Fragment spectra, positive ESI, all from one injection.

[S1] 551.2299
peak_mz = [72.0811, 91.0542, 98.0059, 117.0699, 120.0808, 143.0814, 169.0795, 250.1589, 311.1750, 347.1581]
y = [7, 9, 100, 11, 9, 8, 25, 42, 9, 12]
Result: Tentatively CC(C)C1NC(=O)N(C(Cc2ccccc2)CC(O)C(Cc2ccccc2)NC(=O)OCc2cncs2)C1=O or a related isomer (C29H34N4O5S, [M+H]+). Estimated probability 0.52. Eluted at 5.8 min.
Chance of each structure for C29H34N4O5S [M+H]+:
  CC(C)C1NC(=O)N(C(Cc2ccccc2)CC(O)C(Cc2ccccc2)NC(=O)OCc2cncs2)C1=O, p=0.43
  CC(C)C1NC(=O)N(C(Cc2ccccc2)CC(O)C(Cc2ccccc2)N(Cc2cncs2)C(=O)O)C1=O, p=0.03
  not listed, p=0.54
Peaks:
  347.1581 = C22H23N2S+
  169.0795 = C8H13N2S+
  143.0814 = C6H11N2O2+
  120.0808 = C8H10N+
  117.0699 = C9H9+
  98.0059 = C4H4NS+
  91.0542 = C7H7+
  72.0811 = C4H10N+

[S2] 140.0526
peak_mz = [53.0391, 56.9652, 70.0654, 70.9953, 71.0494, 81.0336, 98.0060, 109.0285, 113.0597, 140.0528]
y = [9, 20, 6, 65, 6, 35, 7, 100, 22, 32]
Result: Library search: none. Formula: undetermined. By mass alone: 53.0391 C4H5+. Eluted at 5.8 min.

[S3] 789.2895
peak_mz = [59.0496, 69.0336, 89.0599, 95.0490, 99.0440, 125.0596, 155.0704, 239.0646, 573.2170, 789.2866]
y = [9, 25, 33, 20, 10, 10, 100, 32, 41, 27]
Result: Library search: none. Formula: undetermined. By mass alone: 155.0704 C8H11O3+, 125.0596 C7H9O2+, 99.0440 C5H7O2+, 89.0599 C4H9O2+, 69.0336 C4H5O+, 59.0496 C3H7O+. Possible markers: 89.0599 (polyethylene glycol unit). Eluted at 5.9 min.

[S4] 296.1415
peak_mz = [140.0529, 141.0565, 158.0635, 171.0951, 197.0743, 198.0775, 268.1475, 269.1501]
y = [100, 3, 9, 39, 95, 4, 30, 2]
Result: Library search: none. Ranked ion formulas (unconfirmed): C14H22N3O2S+ (88% of fragment height). Neutral losses: CO to 268.1475. Eluted at 5.8 min.

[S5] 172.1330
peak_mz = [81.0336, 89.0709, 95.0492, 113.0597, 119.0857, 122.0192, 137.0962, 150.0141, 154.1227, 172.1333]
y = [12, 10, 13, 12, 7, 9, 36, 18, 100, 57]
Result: [M+H]+ of C9H17NO2; probably gabapentin, NCC1(CC(=O)O)CCCCC1 or a near isomer. Estimated probability 0.73. Eluted at 5.9 min.
Chance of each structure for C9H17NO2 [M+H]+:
  gabapentin, NCC1(CC(=O)O)CCCCC1, p=0.46
  not listed, p=0.54
Peaks:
  172.1333 = precursor
  154.1227 = C9H16NO+ (H2O lost)
  137.0962 = C9H13O+ (H2O + NH3 lost)
  119.0857 = C9H11+ (2 H2O + NH3 lost)
  113.0597 = C6H9O2+ (C3H9N lost)
  95.0492 = C6H7O+ (C3H11NO lost)
  81.0336 = C5H5O+ (C4H13NO lost)

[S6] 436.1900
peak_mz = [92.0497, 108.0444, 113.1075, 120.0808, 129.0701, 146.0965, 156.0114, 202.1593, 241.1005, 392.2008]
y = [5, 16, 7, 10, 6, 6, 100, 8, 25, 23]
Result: Tentatively CC(C)CN(CC(O)C(Cc1ccccc1)NC(=O)O)S(=O)(=O)c1ccc(N)cc1 or a related isomer (C21H29N3O5S, [M+H]+). Likely class: Benzene and substituted derivatives. Estimated probability 0.52. Eluted at 5.9 min.
Chance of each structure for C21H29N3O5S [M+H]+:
  CC(C)CN(CC(O)C(Cc1ccccc1)NC(=O)O)S(=O)(=O)c1ccc(N)cc1, p=0.43
  not listed, p=0.57
Peaks:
  392.2008 = C20H30N3O3S+ (CO2 lost)
  202.1593 = C14H20N+
  156.0114 = C6H6NO2S+
  146.0965 = C10H12N+
  129.0701 = C10H9+
  120.0808 = C8H10N+
  113.1075 = C6H13N2+
  108.0444 = C6H6NO+
  92.0497 = C6H6N+

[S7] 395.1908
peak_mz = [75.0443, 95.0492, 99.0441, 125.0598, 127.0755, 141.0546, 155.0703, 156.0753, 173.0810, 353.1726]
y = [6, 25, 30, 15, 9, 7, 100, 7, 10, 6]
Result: Likely formula C17H30O10 ([M+H]+, ion C17H31O10+). Estimated probability 0.80. Eluted at 5.9 min.
Chance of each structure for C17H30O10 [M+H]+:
  COCC1OC(OC2C3COC(O3)C(OC)C2OC)C(OC)C(OC)C1O (in silico), p=0.10
  COCC1OC(OC2C3COC(O3)C(O)C2OC)C(OC)C(OC)C1OC (in silico), p=0.03
  COCC1OC(OC2C=C(OC)C(O)OC2CO)C(OC)C(OC)C1OC, p=0.03
  COCC1OC(OC2C3COC(O3)C(OC)C2OC)C(O)C(OC)C1OC (in silico), p=0.03
  not listed, p=0.81
Peaks:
  173.0810 = C8H13O4+
  155.0703 = C8H11O3+
  141.0546 = C7H9O3+
  127.0755 = C7H11O2+
  125.0598 = C7H9O2+
  99.0441 = C5H7O2+
  95.0492 = C6H7O+
  75.0443 = C3H7O2+

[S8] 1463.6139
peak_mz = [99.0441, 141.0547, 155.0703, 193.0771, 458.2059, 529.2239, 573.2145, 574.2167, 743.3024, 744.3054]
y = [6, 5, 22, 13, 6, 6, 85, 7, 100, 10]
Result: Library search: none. Formula: undetermined. By mass alone: 155.0703 C8H11O3+, 141.0547 C7H9O3+, 99.0441 C5H7O2+. Eluted at 5.8 min.

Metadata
Organism: Homo sapiens
Mass spectrometer: Q Exactive
Treatment: stored dry (no buffer)
Method: C18 RP UHPLC positive, Q Exactive
Material: stool
Dataset: Neurogerm Core buffer-stored samples.
